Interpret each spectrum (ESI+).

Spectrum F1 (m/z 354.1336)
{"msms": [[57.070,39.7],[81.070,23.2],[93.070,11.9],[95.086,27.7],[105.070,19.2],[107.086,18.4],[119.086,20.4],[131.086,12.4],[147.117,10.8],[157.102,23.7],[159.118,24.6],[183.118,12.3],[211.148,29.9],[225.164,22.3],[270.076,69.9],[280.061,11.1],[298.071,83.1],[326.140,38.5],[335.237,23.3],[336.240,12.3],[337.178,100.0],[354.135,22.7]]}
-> Precursor loses CO to 326.140, C4H8 to 298.071. Ion formula C20H20NO5+; adduct and structure open. Confidence 0.98. Retention 4.6 min.

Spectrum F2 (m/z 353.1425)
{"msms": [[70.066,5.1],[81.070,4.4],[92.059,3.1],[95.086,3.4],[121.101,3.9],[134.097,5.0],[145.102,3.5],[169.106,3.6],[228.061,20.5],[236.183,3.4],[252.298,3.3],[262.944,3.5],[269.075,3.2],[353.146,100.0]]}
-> Fragments with one fitting formula: 134.097 C9H12N+, 81.070 C6H9+, 70.066 C4H8N+. Commonly read as 70.066 (proline immonium), though other structures fit. Retention 3.3 min.

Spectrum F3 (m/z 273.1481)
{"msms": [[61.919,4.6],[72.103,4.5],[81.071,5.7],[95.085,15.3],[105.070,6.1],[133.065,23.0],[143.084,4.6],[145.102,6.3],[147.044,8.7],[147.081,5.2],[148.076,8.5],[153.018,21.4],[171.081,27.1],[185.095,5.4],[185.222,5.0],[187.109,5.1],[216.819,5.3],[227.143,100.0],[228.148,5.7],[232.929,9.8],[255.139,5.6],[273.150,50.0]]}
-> Precursor loses CH2O2 to 227.143. Peaks explained: 227.143 C16H19O+, 171.081 C12H11O+, 133.065 C9H9O+, 95.085 C7H11+. Ion C17H21O3+, likely [M+H]+ of C17H20O3; structure open. Confidence 0.82. Retention 3.2 min.
Candidates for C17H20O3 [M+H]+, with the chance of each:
  CC1(C(=O)O)CCCC2(C)c3ccccc3C(=O)CC12 0.12
  CC12CCC3c4ccc(O)cc4CCC3C1COC2=O 0.11
  not listed 0.77

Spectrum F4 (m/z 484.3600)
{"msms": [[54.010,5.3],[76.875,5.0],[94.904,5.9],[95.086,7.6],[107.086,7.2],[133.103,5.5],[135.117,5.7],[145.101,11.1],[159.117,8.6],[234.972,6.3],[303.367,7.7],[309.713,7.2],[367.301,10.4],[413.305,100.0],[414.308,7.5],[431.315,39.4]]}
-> Ion C27H50NO6+, likely [M+NH4]+ of C27H46O6; structure open. Class: Steroids and steroid derivatives. Confidence 0.93. Retention 5.2 min.
Candidates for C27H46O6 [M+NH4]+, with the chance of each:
  CC(CCC(O)C(C)C(=O)O)C1CCC2C3C(O)CC4CC(O)CCC4(C)C3CC(O)C12C 0.17
  CC(CCCC(C)(O)C(=O)O)C1CCC2C3C(O)CC4CC(O)CCC4(C)C3CC(O)C12C 0.09
  CC(CCCC(C)C1CCC2C3C(O)CC4CC(O)C(O)CC4(C)C3CC(O)C12C)C(=O)O 0.05
  CC(CC(O)CC(C)C1CCC2C3C(O)CC4CC(O)CCC4(C)C3CC(O)C12C)C(=O)O 0.04
  CC(CCC(O)C(C)C(=O)O)C1C(O)CC2C3C(O)CC4CC(O)CCC4(C)C3CCC21C 0.03
  not listed 0.62

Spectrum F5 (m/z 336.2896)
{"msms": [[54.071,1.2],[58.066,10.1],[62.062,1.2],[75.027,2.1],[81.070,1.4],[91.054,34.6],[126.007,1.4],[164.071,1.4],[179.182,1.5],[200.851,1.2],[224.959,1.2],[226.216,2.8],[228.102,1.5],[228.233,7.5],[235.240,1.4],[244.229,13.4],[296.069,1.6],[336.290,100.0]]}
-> Fragments with one fitting formula: 91.054 C7H7+, 58.066 C3H8N+. Commonly read as 91.054 (benzyl or tropylium), though other structures fit. Retention 3.4 min.

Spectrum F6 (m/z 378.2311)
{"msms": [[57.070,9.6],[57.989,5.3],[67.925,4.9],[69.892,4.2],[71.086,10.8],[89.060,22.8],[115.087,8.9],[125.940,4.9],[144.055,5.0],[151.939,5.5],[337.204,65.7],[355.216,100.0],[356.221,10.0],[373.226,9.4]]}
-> Fragments with one fitting formula: 89.060 C4H9O2+, 71.086 C5H11+, 57.070 C4H9+. Commonly read as 89.060 (polyethylene glycol unit), though other structures fit. Retention 7.2 min.

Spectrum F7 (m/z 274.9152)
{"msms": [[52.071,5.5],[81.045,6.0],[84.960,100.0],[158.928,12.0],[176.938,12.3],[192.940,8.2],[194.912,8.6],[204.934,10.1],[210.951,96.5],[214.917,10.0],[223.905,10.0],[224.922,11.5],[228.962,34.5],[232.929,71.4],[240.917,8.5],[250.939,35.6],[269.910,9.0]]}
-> Likely inorganic or metal-containing ion. Confidence 0.80. Retention 12.0 min.

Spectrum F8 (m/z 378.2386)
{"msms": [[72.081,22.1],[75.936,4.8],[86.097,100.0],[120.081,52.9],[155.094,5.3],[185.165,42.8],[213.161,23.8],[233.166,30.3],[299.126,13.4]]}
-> [M+H]+ of C20H31N3O4; a weak lead is Val-Ile-Phe, CCC(C)C(NC(=O)C(N)C(C)C)C(=O)NC(Cc1ccccc1)C(=O)O or something close to it. Class: Polypeptides. Confidence 0.52. Retention 3.1 min.
Candidates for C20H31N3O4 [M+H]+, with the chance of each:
  Val-Leu-Phe, CC(C)CC(NC(=O)C(N)C(C)C)C(=O)NC(Cc1ccccc1)C(=O)O 0.19
  Val-Ile-Phe, CCC(C)C(NC(=O)C(N)C(C)C)C(=O)NC(Cc1ccccc1)C(=O)O 0.08
  not listed 0.73

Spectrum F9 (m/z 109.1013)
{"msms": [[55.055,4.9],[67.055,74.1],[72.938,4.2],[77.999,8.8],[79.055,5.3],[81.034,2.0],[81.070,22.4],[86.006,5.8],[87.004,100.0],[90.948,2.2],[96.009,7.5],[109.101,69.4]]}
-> Precursor loses C2H4 to 81.070, C3H6 to 67.055. Ion formula C8H13+; adduct and structure open. Retention 3.2 min.

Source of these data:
Organism: Rattus norvegicus
MS platform: Q Exactive
Preparation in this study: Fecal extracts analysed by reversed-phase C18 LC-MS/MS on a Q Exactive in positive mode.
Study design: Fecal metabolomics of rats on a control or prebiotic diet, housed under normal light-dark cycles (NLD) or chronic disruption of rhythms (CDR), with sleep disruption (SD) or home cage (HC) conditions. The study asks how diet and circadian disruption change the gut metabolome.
Run details: treatment: control diet; material: feces; setting: chronic disruption of rhythms
Project: ONR Primary - Rat - fecal
